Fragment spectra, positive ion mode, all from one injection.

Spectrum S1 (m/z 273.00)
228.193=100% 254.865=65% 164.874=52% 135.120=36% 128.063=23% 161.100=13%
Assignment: Likely inorganic or metal-containing ion. Estimated probability 0.80. Elutes at 16.4 min.

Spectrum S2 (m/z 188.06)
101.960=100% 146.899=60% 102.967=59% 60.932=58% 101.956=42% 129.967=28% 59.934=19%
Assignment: Likely inorganic or metal-containing ion. Estimated probability 0.80. Elutes at 16.4 min.

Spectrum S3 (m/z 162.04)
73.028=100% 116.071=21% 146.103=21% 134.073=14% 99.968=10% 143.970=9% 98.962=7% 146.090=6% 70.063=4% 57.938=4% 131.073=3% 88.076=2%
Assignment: Unassigned. Elutes at 16.4 min.

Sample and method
MS platform: ABI Sciex 5600 TripleTOF
Sample: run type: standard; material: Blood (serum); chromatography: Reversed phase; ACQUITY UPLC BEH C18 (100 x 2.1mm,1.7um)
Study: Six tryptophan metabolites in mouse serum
